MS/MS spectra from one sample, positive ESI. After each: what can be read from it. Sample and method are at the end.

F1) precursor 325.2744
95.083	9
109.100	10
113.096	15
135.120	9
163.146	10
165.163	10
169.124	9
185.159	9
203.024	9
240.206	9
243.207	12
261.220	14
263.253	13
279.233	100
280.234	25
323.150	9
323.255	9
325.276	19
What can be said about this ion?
C20H37O3+; most likely C20H36O3 as [M+H]+. No structure assigned. Estimated probability 0.81. Observed at 7.5 min.
Annotated peaks: 109.100 = C8H13+; 113.096 = C7H13O+; 165.163 = C12H21+ loss of C8H16O3; 261.220 = C18H29O+ loss of C2H8O2; 279.233 = C18H31O2+ loss of C2H6O; 325.276 = precursor

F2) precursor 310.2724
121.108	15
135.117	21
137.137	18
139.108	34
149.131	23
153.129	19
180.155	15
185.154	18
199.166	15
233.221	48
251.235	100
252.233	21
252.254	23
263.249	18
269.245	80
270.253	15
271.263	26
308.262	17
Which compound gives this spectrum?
Best ion formula, uncertain: C19H36NO2+. Observed at 7.5 min.

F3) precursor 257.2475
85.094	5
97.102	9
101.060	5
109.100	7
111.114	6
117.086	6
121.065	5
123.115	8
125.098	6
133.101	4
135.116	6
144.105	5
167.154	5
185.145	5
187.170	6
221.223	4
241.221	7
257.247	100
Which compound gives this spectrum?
The ion is C16H33O2+. Observed at 7.5 min.

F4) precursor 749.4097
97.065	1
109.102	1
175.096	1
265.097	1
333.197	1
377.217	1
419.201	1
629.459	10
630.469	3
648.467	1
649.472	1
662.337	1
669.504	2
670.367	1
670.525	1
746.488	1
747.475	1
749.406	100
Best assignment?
By mass alone: 109.102 C8H13+. Observed at 7.5 min.

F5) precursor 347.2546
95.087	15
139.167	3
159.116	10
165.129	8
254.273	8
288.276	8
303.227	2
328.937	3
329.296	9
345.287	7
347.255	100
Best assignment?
Best ion formula, uncertain: C20H36NaO3+. This ion alone may not settle the call. Observed at 7.5 min.

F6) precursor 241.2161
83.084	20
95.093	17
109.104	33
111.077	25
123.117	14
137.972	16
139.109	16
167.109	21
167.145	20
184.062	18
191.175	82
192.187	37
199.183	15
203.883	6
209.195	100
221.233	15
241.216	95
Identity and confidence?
C15H29O2+; most likely C15H28O2 as [M+H]+. No structure assigned. Much of the strong signal is not assigned to this ion. Observed at 7.6 min.

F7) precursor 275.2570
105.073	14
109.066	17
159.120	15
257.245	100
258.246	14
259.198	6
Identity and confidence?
Best ion formula, uncertain: C16H35O3+. This scan alone may not settle the call. Observed at 7.6 min.

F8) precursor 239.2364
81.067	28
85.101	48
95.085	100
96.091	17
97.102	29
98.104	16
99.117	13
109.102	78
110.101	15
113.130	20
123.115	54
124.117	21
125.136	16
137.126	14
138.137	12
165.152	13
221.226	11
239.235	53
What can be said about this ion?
C16H31O+; most likely C16H32O2 as [M+H-H2O]+. No structure assigned. This scan alone may not settle the call. Estimated probability 0.85. Observed at 7.7 min.
Annotated peaks: 85.101 = C6H13+ loss of C10H18O; 95.085 = C7H11+ loss of C9H20O; 97.102 = C7H13+ loss of C9H18O; 99.117 = C7H15+ loss of C9H16O; 109.102 = C8H13+ loss of C8H18O; 221.226 = C16H29+ loss of H2O; 239.235 = precursor
Possible structures for C16H32O2 [M+H-H2O]+ (probability): Palmitic acid, CCCCCCCCCCCCCCCC(=O)O (42%); 2,3-dimethyltetradecanoic acid, CCCCCCCCCCCC(C)C(C)C(=O)O (3%); something else (55%)

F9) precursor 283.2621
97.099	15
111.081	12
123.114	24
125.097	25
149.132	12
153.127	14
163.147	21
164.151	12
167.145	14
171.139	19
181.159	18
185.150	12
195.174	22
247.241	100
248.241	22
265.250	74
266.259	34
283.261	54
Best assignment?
Tentatively the lipid FA 18:1 (C18H34O2, [M+H]+). This scan alone may not settle the call. Estimated probability 0.51. Observed at 7.7 min.
Annotated peaks: 111.081 = C7H11O+ loss of C11H24O; 125.097 = C8H13O+ loss of C10H22O; 149.132 = C11H17+ loss of C7H18O2; 153.127 = C10H17O+ loss of C8H18O; 181.159 = C12H21O+ loss of C6H14O; 195.174 = C13H23O+ loss of C5H12O; 247.241 = C18H31+ loss of 2 H2O; 283.261 = precursor

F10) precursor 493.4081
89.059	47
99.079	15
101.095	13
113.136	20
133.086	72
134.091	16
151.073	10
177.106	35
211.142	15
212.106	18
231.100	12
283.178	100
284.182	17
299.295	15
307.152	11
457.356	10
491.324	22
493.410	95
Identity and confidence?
Best ion formula, uncertain: C27H57O7+. Observed at 7.7 min.

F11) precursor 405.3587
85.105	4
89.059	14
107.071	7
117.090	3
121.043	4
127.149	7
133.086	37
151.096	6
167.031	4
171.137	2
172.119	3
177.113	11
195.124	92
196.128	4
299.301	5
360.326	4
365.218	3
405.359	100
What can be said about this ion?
The ion is C23H49O5+. This scan alone may not settle the call. Observed at 7.7 min.

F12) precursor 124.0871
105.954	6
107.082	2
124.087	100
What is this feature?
Best ion formula, uncertain: C6H10N3+. Observed at 7.7 min.

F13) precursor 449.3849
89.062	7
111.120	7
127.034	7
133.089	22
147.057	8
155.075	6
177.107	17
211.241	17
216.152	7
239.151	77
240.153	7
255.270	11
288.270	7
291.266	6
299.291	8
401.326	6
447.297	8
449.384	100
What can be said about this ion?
The ion is C25H53O6+. This scan alone may not settle the call. Observed at 7.7 min.

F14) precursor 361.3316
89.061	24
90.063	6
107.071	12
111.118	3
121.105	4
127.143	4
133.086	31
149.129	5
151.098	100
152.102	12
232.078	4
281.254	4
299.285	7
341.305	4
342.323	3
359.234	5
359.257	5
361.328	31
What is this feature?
Tentatively 2-[2-(2-pentadecoxyethoxy)ethoxy]ethanol, CCCCCCCCCCCCCCCOCCOCCOCCO or a related isomer (C21H44O4, [M+H]+). This scan alone may not settle the call. Estimated probability 0.62. Observed at 7.7 min.
Annotated peaks: 107.071 = C4H11O3+; 151.098 = C6H15O4+; 361.328 = precursor
Possible structures for C21H44O4 [M+H]+ (probability): 2-[2-(2-pentadecoxyethoxy)ethoxy]ethanol, CCCCCCCCCCCCCCCOCCOCCOCCO (62%); 1-[2-[2-(2-pentoxyethoxy)ethoxy]ethoxy]decane, CCCCCCCCCCOCCOCCOCCOCCCCC (3%); something else (35%)

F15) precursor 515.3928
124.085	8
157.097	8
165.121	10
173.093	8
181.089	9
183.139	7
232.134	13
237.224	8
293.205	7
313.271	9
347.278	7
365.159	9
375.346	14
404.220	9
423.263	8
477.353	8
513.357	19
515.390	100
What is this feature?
Best ion formula, uncertain: C27H56NaO7+. This ion alone may not settle the call. Observed at 7.7 min.

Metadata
Sample origin: Homo sapiens
Instrument: maXis
Study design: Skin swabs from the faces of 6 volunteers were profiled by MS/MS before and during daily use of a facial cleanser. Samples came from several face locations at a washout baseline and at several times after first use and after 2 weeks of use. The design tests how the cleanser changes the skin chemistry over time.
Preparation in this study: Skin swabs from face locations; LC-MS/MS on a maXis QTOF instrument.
Sample: material: facial skin swab; time: day 14, 0 hours after use; treatment: Colgate facial cleanser
Study: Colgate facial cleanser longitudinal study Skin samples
Tags: Facial cleanser, skin, temporal
Repository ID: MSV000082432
